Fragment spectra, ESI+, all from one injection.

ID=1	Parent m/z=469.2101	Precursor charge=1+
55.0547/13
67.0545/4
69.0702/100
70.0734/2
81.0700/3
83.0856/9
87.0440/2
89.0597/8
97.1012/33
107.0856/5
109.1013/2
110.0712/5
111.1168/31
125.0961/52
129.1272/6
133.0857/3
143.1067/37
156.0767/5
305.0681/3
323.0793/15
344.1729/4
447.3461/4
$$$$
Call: Tentative composition C20H37O10S+. This ion alone may not settle the call. Estimated probability 0.76. RT 229 s.
Peak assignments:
  323.0793 C12H19O8S+
  143.1067 C8H15O2+
  129.1272 C8H17O+
  125.0961 C8H13O+
  111.1168 C8H15+
  107.0856 C8H11+
  97.1012 C7H13+
  89.0597 C4H9O2+
  83.0856 C6H11+
  69.0702 C5H9+
  55.0547 C4H7+

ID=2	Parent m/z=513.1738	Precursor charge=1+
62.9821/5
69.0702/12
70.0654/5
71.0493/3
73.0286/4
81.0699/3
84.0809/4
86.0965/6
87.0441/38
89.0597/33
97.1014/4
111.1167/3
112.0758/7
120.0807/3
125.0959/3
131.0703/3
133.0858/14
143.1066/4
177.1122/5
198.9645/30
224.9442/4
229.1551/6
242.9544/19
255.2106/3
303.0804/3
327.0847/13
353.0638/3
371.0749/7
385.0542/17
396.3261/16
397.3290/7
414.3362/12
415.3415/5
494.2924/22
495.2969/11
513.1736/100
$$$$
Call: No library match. No confident formula. Small ions: 143.1066 C8H15O2+, 131.0703 C6H11O3+, 125.0959 C8H13O+, 120.0807 C8H10N+, 112.0758 C6H10NO+, 111.1167 C8H15+, 97.1014 C7H13+, 89.0597 C4H9O2+, 87.0441 C4H7O2+, 86.0965 C5H12N+, 84.0809 C5H10N+, 81.0699 C6H9+, 73.0286 C3H5O2+, 71.0493 C4H7O+, 70.0654 C4H8N+, 69.0702 C5H9+. Commonly read as 89.0597 (polyethylene glycol unit), though other structures fit. RT 230 s.

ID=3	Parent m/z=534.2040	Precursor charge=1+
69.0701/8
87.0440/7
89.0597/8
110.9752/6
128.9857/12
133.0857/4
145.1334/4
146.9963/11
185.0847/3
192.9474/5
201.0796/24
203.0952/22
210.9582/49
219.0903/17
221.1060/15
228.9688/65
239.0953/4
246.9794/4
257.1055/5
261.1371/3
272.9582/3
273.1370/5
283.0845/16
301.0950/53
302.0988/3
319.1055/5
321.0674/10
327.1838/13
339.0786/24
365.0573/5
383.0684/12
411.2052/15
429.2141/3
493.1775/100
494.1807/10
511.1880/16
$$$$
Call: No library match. No confident formula. Small ions: 89.0597 C4H9O2+, 87.0440 C4H7O2+, 69.0701 C5H9+. RT 232 s.

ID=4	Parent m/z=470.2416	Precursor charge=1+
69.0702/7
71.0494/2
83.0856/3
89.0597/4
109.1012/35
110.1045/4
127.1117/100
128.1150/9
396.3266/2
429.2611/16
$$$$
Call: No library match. Formula candidates: C20H42NO7P2+ (score 0.20, explains 71%). Small ions: 127.1117 C8H15O+, 109.1012 C8H13+, 69.0702 C5H9+. RT 236 s.

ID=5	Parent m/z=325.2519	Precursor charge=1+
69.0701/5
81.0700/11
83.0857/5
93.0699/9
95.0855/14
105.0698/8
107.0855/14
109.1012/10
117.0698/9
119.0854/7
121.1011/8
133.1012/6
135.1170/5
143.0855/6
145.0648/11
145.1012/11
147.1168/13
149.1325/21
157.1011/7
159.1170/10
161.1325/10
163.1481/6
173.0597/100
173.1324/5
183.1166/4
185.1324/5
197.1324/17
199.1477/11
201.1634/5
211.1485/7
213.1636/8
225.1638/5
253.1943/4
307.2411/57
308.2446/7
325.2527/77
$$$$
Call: Composition C23H33O+; not identified further. Estimated probability 0.98. RT 247 s.
Peak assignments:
  325.2527 C23H33O+ precursor
  307.2411 C23H31+ loss of H2O
  225.1638 C17H21+
  213.1636 C16H21+
  211.1485 C16H19+
  201.1634 C15H21+
  199.1477 C15H19+
  197.1324 C15H17+
  185.1324 C14H17+
  173.1324 C13H17+
  163.1481 C12H19+
  161.1325 C12H17+
  159.1170 C12H15+
  157.1011 C12H13+
  149.1325 C11H17+
  147.1168 C11H15+
  145.1012 C11H13+
  145.0648 C10H9O+
  143.0855 C11H11+
  135.1170 C10H15+
  121.1011 C9H13+
  119.0854 C9H11+
  117.0698 C9H9+
  109.1012 C8H13+
  107.0855 C8H11+
  105.0698 C8H9+
  95.0855 C7H11+
  93.0699 C7H9+
  83.0857 C6H11+
  81.0700 C6H9+
  69.0701 C5H9+

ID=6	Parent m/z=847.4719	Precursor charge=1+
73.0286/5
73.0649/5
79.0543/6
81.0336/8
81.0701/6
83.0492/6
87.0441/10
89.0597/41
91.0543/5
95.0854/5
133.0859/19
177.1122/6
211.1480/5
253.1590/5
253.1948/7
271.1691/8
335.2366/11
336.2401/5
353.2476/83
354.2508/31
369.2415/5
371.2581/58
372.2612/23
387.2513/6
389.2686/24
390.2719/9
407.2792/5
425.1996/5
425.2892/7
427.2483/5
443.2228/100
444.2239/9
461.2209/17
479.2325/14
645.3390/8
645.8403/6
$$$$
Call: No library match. No confident formula. Small ions: 89.0597 C4H9O2+, 87.0441 C4H7O2+, 83.0492 C5H7O+, 81.0701 C6H9+, 81.0336 C5H5O+, 79.0543 C6H7+, 73.0286 C3H5O2+. Commonly read as 89.0597 (polyethylene glycol unit), though other structures fit. RT 262 s.

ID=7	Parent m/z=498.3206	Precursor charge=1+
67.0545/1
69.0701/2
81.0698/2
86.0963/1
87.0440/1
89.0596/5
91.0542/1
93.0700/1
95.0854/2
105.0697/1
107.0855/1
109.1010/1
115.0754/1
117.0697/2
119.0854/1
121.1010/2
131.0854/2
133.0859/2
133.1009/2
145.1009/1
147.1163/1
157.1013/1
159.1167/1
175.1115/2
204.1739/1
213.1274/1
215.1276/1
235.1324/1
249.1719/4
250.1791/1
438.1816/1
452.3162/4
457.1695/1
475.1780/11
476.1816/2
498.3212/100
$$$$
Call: Tentative composition C30H44NO5+. This scan alone may not settle the call. Estimated probability 0.68. RT 265 s.
Peak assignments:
  498.3212 C30H44NO5+ precursor
  452.3162 C29H42NO3+ loss of CH2O2
  250.1791 C15H24NO2+
  249.1719 C15H23NO2+•
  235.1324 C14H19O3+
  215.1276 C11H19O4+
  213.1274 C15H17O+
  204.1739 C14H22N+
  175.1115 C12H15O+
  159.1167 C12H15+
  157.1013 C12H13+
  147.1163 C11H15+
  145.1009 C11H13+
  131.0854 C10H11+
  121.1010 C9H13+
  119.0854 C9H11+
  117.0697 C9H9+
  115.0754 C6H11O2+
  109.1010 C8H13+
  107.0855 C8H11+
  105.0697 C8H9+
  95.0854 C7H11+
  93.0700 C7H9+
  91.0542 C7H7+
  87.0440 C4H7O2+
  86.0963 C5H12N+
  81.0698 C6H9+
  69.0701 C5H9+
  67.0545 C5H7+

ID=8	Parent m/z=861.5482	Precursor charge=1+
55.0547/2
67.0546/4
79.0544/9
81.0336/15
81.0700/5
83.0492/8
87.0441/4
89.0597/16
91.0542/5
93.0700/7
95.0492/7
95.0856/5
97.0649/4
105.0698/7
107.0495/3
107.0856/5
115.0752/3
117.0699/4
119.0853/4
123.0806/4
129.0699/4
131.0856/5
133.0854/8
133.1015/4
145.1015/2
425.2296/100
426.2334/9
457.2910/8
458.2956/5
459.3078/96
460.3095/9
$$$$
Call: Tentative composition C45H82O13P+. This spectrum alone may not be enough to confirm it. Estimated probability 0.72. RT 269 s.
Peak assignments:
  459.3078 C21H48O8P+
  425.2296 C19H38O8P+
  131.0856 C10H11+
  129.0699 C10H9+
  123.0806 C8H11O+
  117.0699 C9H9+
  107.0856 C8H11+
  105.0698 C8H9+
  95.0856 C7H11+
  95.0492 C6H7O+
  93.0700 C7H9+
  91.0542 C7H7+
  87.0441 C4H7O2+
  83.0492 C5H7O+
  81.0700 C6H9+
  81.0336 C5H5O+
  79.0544 C6H7+

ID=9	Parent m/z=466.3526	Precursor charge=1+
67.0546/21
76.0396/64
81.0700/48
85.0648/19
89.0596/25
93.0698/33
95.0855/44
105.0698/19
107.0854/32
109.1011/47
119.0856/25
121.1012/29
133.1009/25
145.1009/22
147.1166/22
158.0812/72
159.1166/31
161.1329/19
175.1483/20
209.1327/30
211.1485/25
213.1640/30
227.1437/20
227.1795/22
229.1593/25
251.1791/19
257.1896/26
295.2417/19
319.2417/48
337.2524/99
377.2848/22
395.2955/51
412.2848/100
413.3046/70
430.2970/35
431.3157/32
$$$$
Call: Tentative composition C27H48NO5+. Estimated probability 0.70. RT 270 s.
Peak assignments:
  431.3157 C27H43O4+ loss of H2O + NH3
  413.3046 C27H41O3+ loss of 2 H2O + NH3
  395.2955 C27H39O2+ loss of H9NO3
  377.2848 C27H37O+ loss of H11NO4
  337.2524 C24H33O+
  319.2417 C24H31+
  251.1791 C19H23+
  229.1593 C16H21O+
  227.1795 C17H23+
  227.1437 C16H19O+
  213.1640 C16H21+
  211.1485 C16H19+
  209.1327 C16H17+
  175.1483 C13H19+
  161.1329 C12H17+
  159.1166 C12H15+
  158.0812 C7H12NO3+
  147.1166 C11H15+
  145.1009 C11H13+
  121.1012 C9H13+
  119.0856 C9H11+
  109.1011 C8H13+
  107.0854 C8H11+
  105.0698 C8H9+
  95.0855 C7H11+
  93.0698 C7H9+
  85.0648 C5H9O+
  81.0700 C6H9+
  67.0546 C5H7+

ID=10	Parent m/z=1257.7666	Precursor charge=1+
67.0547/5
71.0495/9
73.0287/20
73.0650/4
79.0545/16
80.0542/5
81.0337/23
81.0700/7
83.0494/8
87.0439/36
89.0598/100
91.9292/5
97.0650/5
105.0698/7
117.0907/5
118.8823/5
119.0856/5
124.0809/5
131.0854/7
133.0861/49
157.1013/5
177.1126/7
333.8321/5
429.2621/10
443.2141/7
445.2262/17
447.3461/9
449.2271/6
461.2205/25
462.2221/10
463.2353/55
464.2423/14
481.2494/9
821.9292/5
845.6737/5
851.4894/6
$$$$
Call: C66H113O22+; most likely C33H56O11 as [2M+H]+. No structure assigned. This ion alone may not settle the call. Estimated probability 0.89. RT 278 s.
Peak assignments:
  845.6737 C48H93O11+
  464.2423 C25H36O8+•
  449.2271 C35H29+
  447.3461 C28H47O4+
  445.2262 C18H37O12+
  443.2141 C18H35O12+
  429.2621 C26H37O5+
  177.1126 C8H17O4+
  157.1013 C12H13+
  131.0854 C10H11+
  119.0856 C9H11+
  117.0907 C6H13O2+
  105.0698 C8H9+
  97.0650 C6H9O+
  89.0598 C4H9O2+
  87.0439 C4H7O2+
  83.0494 C5H7O+
  81.0700 C6H9+
  81.0337 C5H5O+
  79.0545 C6H7+
  73.0650 C4H9O+
  73.0287 C3H5O2+
  71.0495 C4H7O+
  67.0547 C5H7+

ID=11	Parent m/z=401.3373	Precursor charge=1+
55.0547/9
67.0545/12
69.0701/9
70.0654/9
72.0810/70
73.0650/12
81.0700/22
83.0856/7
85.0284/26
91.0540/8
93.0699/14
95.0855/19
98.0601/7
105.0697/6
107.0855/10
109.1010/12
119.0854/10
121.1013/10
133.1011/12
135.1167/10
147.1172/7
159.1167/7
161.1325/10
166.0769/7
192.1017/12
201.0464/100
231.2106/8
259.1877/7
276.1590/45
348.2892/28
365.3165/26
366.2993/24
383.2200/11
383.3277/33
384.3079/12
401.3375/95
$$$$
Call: C22H45N2O4+; most likely C22H44N2O4 as [M+H]+. No structure assigned. This scan alone may not settle the call. Estimated probability 0.88. RT 283 s.
Peak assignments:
  401.3375 C22H45N2O4+ precursor
  383.3277 C22H43N2O3+ loss of H2O
  366.2993 C22H40NO3+ loss of H2O + NH3
  365.3165 C22H41N2O2+ loss of 2 H2O
  348.2892 C22H38NO2+ loss of 2 H2O + NH3
  192.1017 C11H14NO2+
  161.1325 C12H17+
  159.1167 C12H15+
  147.1172 C11H15+
  135.1167 C10H15+
  121.1013 C9H13+
  119.0854 C9H11+
  109.1010 C8H13+
  107.0855 C8H11+
  105.0697 C8H9+
  98.0601 C5H8NO+
  95.0855 C7H11+
  93.0699 C7H9+
  91.0540 C7H7+
  85.0284 C4H5O2+
  83.0856 C6H11+
  81.0700 C6H9+
  73.0650 C4H9O+
  72.0810 C4H10N+
  70.0654 C4H8N+
  69.0701 C5H9+
  67.0545 C5H7+
  55.0547 C4H7+

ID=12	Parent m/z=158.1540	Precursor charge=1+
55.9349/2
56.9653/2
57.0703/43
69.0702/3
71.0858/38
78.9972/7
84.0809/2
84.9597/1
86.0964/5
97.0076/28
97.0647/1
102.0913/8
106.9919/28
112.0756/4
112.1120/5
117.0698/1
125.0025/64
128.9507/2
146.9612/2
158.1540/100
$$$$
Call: C9H20NO+; most likely C9H19NO as [M+H]+. No structure assigned. RT 286 s.

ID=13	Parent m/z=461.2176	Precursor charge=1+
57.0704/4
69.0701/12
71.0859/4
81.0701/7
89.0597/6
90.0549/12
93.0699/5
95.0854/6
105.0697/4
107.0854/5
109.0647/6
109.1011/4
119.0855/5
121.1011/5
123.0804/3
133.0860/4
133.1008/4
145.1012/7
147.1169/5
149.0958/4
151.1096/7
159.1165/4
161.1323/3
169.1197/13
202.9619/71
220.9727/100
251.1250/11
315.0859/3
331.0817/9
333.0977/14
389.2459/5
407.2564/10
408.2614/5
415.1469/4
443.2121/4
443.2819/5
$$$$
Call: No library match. No confident formula. Small ions: 147.1169 C11H15+, 145.1012 C11H13+, 121.1011 C9H13+, 109.0647 C7H9O+, 107.0854 C8H11+, 95.0854 C7H11+, 93.0699 C7H9+, 90.0549 C3H8NO2+, 89.0597 C4H9O2+, 81.0701 C6H9+, 69.0701 C5H9+. RT 289 s.

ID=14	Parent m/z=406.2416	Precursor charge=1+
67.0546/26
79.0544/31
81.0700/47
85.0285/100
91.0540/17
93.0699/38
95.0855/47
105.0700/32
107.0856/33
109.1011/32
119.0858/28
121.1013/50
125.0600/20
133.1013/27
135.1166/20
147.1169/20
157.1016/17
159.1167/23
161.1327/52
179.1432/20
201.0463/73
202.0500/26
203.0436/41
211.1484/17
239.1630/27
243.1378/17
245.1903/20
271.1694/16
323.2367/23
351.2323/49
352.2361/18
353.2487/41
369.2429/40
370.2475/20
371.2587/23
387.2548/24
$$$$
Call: Tentative composition C19H36NO8+. This scan alone may not settle the call. Estimated probability 0.86. RT 290 s.
Peak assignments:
  271.1694 C18H23O2+
  245.1903 C17H25O+
  243.1378 C16H19O2+
  239.1630 C14H23O3+
  211.1484 C16H19+
  179.1432 C12H19O+
  161.1327 C12H17+
  159.1167 C12H15+
  157.1016 C12H13+
  147.1169 C11H15+
  135.1166 C10H15+
  125.0600 C7H9O2+
  121.1013 C9H13+
  119.0858 C9H11+
  109.1011 C8H13+
  107.0856 C8H11+
  105.0700 C8H9+
  95.0855 C7H11+
  93.0699 C7H9+
  91.0540 C7H7+
  85.0285 C4H5O2+
  81.0700 C6H9+
  79.0544 C6H7+
  67.0546 C5H7+

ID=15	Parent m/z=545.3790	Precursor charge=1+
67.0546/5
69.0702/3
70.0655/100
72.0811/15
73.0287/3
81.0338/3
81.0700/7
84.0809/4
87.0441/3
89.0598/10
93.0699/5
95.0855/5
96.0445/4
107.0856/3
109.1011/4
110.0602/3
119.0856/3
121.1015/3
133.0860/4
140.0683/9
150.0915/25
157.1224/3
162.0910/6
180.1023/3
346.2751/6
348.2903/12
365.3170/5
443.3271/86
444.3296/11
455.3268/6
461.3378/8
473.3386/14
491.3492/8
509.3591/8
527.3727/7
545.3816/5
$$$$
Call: C28H53N2O8+; most likely C28H52N2O8 as [M+H]+. No structure assigned. Estimated probability 0.83. RT 292 s.
Peak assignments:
  545.3816 C28H53N2O8+ precursor
  509.3591 C28H49N2O6+ loss of 2 H2O
  491.3492 C28H47N2O5+ loss of 3 H2O
  473.3386 C28H45N2O4+ loss of H8O4
  461.3378 C27H45N2O4+ loss of CH8O4
  455.3268 C28H43N2O3+ loss of H10O5
  443.3271 C27H43N2O3+
  365.3170 C22H41N2O2+
  348.2903 C22H38NO2+
  162.0910 C10H12NO+
  150.0915 C9H12NO+
  96.0445 C5H6NO+
  95.0855 C7H11+
  93.0699 C7H9+
  81.0700 C6H9+
  72.0811 C4H10N+
  70.0655 C4H8N+
  67.0546 C5H7+

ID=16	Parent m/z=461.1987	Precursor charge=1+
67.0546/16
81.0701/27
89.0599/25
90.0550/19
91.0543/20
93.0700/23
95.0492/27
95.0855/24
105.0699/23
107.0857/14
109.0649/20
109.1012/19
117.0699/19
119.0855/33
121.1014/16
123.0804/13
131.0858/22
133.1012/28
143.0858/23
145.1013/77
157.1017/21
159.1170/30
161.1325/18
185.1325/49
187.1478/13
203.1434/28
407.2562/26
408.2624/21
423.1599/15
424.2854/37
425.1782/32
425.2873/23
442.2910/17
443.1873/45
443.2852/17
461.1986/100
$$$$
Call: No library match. Formula candidates: C16H33N2O13+ (score 0.13, explains 81%). Mass differences fit H2O to 443.1873, 2 H2O to 425.1782. Small ions: 161.1325 C12H17+, 159.1170 C12H15+, 157.1017 C12H13+, 145.1013 C11H13+, 143.0858 C11H11+, 131.0858 C10H11+, 123.0804 C8H11O+, 121.1014 C9H13+, 119.0855 C9H11+, 117.0699 C9H9+, 109.1012 C8H13+, 109.0649 C7H9O+, 107.0857 C8H11+, 105.0699 C8H9+, 95.0855 C7H11+, 95.0492 C6H7O+, 93.0700 C7H9+, 91.0543 C7H7+, 90.0550 C3H8NO2+, 89.0599 C4H9O2+, 81.0701 C6H9+, 67.0546 C5H7+. Commonly read as 91.0543 (benzyl or tropylium), 89.0599 (polyethylene glycol unit), though other structures fit. RT 293 s.

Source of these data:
Organism: Homo sapiens
Acquired on: Q Exactive
Study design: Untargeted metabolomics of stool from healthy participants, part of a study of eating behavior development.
Method: C18 RP-UHPLC, Q Exactive, positive mode
Material: stool
Extract: ethanol-water (9:1)
Clinical group: healthy
Study: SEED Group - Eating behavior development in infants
Keywords: Metabolomics
MassIVE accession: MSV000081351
